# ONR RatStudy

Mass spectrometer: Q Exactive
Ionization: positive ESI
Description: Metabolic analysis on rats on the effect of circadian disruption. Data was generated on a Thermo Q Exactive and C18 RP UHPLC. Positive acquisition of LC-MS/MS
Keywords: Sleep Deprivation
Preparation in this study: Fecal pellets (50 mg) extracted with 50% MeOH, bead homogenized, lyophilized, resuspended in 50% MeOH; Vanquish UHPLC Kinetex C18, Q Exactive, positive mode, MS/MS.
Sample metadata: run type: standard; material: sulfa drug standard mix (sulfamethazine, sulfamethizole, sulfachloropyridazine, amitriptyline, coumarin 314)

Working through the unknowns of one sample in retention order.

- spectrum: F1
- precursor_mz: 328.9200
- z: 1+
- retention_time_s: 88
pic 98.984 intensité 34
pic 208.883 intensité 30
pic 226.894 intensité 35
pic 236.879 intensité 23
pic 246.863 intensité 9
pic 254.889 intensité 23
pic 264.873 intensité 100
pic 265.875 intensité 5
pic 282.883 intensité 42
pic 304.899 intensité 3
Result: Likely inorganic or metal-containing ion. (p = 0.80)

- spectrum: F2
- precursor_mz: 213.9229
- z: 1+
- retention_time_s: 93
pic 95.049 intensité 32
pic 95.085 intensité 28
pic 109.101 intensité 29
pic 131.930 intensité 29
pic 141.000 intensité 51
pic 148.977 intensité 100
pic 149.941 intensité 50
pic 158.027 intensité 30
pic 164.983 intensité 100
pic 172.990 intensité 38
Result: Formula: undetermined. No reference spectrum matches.

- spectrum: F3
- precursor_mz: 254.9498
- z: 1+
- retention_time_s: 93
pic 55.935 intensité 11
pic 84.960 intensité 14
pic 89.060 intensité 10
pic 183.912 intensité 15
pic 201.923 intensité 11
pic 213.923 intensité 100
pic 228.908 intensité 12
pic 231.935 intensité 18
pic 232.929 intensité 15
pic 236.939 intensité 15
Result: Likely inorganic or metal-containing ion. (p = 0.80)

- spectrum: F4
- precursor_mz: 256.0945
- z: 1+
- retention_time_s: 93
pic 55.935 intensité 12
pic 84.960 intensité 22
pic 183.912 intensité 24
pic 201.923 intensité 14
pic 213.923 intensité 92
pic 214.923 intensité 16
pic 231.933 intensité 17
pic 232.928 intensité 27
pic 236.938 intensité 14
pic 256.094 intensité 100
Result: The ion is C13H15NNaO3+. Another ion of the same compound would help confirm this. Much of the strong signal is not assigned to this ion.

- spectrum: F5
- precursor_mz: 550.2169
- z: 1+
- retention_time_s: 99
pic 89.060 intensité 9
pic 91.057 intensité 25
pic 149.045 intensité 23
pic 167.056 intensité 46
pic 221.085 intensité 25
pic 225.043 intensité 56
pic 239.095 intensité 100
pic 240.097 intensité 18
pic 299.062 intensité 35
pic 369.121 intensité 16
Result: Likely siloxane background ion. (p = 0.95)

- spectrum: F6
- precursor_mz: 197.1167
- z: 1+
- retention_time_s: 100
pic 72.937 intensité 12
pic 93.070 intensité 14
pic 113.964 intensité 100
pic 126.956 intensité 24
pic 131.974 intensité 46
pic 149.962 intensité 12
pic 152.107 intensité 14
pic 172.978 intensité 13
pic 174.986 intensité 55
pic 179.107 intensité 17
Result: Losses from the precursor: H2O to 179.107. Ion C11H17O3+, likely [M+H]+ of C11H16O3; structure open. Much of the strong signal is not assigned to this ion.

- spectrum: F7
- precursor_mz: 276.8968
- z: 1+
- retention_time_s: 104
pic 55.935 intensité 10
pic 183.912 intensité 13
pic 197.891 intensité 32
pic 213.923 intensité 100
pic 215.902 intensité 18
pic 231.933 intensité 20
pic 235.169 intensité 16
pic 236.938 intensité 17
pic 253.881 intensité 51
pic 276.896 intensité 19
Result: Likely inorganic or metal-containing ion. (p = 0.80)

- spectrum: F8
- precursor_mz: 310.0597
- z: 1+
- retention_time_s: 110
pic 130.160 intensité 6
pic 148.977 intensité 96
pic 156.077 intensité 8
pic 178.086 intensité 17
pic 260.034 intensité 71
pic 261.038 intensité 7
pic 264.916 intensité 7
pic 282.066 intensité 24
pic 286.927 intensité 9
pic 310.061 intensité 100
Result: Losses from the precursor: CO to 282.066. Formula: undetermined. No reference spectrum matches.
